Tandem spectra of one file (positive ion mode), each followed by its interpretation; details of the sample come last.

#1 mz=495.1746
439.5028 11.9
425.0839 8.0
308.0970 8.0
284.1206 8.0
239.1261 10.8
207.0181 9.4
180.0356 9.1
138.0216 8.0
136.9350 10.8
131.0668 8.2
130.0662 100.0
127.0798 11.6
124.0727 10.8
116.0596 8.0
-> Small ions: 130.0662 C9H8N+. Possible markers: 130.0662 (indole methylene). It comes off at 3.6 min.

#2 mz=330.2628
313.0023 6.5
299.1404 6.5
271.9319 7.5
270.0694 6.8
269.1751 8.2
260.2227 7.0 C14H30NO3+ (C4H6O lost)
241.1367 6.1
237.9610 6.5
228.1126 7.5
196.0603 8.2
172.1303 8.4
149.0592 100.0 C9H9O2+
145.0948 6.1
114.1273 16.1 C7H16N+
-> Composition C18H36NO4+; not identified further. A better scan would help confirm this. Confidence 0.94. It comes off at 3.7 min.

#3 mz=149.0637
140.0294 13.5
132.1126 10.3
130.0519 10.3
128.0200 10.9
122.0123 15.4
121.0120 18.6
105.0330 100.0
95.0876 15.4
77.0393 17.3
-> No confident match or formula. It comes off at 3.7 min.

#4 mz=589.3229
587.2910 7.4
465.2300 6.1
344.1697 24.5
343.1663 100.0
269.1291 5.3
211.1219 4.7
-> Ion formula probably C25H45N6O10+. The call may need more than this one scan. Some main peaks are unassigned, so the spectrum may be mixed. It comes off at 3.7 min.

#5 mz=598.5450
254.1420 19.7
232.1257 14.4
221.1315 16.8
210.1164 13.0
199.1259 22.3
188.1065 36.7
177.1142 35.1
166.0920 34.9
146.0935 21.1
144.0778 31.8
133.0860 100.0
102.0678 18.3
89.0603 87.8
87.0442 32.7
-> Small ions: 89.0603 C4H9O2+, 87.0442 C4H7O2+. Possible markers: 89.0603 (polyethylene glycol unit). It comes off at 4.2 min.

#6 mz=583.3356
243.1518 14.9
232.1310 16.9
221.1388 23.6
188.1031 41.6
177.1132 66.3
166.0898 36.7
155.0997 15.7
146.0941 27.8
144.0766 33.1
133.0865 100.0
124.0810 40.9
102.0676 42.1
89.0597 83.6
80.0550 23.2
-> Small ions: 133.0865 C6H13O3+, 89.0597 C4H9O2+. Possible markers: 133.0865 (polyethylene glycol unit), 89.0597 (polyethylene glycol unit). It comes off at 4.3 min.

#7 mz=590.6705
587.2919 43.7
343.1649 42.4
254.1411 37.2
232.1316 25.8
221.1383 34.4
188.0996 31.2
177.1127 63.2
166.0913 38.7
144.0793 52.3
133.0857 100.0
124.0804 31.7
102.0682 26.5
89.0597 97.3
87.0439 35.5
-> Small ions: 89.0597 C4H9O2+, 87.0439 C4H7O2+. Possible markers: 89.0597 (polyethylene glycol unit). It comes off at 4.3 min.

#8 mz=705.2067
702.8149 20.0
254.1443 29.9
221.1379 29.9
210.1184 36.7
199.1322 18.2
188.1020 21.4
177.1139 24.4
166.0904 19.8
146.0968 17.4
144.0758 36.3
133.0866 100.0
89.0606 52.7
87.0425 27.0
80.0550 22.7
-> Small ions: 146.0968 C10H12N+, 144.0758 C5H10N3O2+, 133.0866 C6H13O3+, 89.0606 C4H9O2+. Possible markers: 133.0866 (polyethylene glycol unit), 89.0606 (polyethylene glycol unit). It comes off at 4.3 min.

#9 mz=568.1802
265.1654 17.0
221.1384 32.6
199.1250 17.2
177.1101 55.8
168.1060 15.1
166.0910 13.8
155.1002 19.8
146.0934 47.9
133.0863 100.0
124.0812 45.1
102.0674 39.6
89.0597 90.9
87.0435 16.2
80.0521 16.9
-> Small ions: 89.0597 C4H9O2+, 87.0435 C4H7O2+. Possible markers: 89.0597 (polyethylene glycol unit). It comes off at 4.3 min.

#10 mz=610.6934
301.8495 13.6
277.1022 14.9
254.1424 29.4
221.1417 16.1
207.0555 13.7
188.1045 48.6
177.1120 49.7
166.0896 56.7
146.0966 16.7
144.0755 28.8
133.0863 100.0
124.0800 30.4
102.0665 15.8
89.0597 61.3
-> Small ions: 146.0966 C10H12N+, 89.0597 C4H9O2+. Possible markers: 89.0597 (polyethylene glycol unit). It comes off at 4.3 min.

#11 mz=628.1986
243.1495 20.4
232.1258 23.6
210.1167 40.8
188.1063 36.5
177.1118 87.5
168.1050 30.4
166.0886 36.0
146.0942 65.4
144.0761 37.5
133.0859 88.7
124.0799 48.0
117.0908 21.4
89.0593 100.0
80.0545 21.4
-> Small ions: 144.0761 C5H10N3O2+, 89.0593 C4H9O2+. Possible markers: 89.0593 (polyethylene glycol unit). It comes off at 4.3 min.

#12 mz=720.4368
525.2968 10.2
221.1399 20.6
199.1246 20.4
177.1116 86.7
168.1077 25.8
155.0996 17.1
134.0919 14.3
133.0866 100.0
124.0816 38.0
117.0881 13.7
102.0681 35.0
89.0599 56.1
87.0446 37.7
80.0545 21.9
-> Small ions: 133.0866 C6H13O3+, 89.0599 C4H9O2+, 87.0446 C4H7O2+. Possible markers: 133.0866 (polyethylene glycol unit), 89.0599 (polyethylene glycol unit). It comes off at 4.3 min.

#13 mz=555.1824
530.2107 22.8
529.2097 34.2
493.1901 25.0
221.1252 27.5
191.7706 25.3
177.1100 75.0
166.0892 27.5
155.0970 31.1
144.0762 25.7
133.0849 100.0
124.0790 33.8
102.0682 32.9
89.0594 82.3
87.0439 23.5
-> Small ions: 144.0762 C5H10N3O2+, 89.0594 C4H9O2+, 87.0439 C4H7O2+. Possible markers: 89.0594 (polyethylene glycol unit). It comes off at 4.3 min.

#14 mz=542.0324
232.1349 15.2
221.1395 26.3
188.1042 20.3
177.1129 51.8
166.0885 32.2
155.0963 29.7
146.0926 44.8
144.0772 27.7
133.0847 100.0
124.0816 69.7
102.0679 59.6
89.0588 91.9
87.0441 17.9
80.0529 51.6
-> Small ions: 89.0588 C4H9O2+, 87.0441 C4H7O2+. Possible markers: 89.0588 (polyethylene glycol unit). It comes off at 4.3 min.

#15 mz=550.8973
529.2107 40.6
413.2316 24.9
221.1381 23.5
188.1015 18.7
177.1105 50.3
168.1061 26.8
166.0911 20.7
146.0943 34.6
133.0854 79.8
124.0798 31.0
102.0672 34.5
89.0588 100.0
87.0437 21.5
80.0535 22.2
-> Small ions: 89.0588 C4H9O2+, 87.0437 C4H7O2+. Possible markers: 89.0588 (polyethylene glycol unit). It comes off at 4.3 min.

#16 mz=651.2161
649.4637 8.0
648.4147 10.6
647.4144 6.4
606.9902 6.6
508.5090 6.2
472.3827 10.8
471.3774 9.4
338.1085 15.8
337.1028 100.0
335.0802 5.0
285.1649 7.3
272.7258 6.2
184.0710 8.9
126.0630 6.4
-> Formula candidates: C27H39O18+ (score 0.11, explains 46%). It comes off at 6.9 min.

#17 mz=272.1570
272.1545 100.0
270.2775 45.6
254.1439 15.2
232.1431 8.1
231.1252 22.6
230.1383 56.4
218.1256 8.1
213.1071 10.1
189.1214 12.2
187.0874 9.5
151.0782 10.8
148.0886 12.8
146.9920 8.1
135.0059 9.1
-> Losses from the precursor: 3 H2O to 218.1256. It comes off at 9.0 min.

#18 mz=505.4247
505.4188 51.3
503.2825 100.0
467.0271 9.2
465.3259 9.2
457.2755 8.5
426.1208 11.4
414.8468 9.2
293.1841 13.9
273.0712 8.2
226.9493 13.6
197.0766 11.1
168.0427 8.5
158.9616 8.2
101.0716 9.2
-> Small ions: 101.0716 C4H9N2O+. It comes off at 10.0 min.

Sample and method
Species: Homo sapiens
MS platform: impact
Sample metadata: clinical group: healthy; time: day 18; extract: ethanol-water (9:1); material: feces; method: C18 reverse phase, ESI positive, Maxis Impact HD
Study: Malawi Legume Study
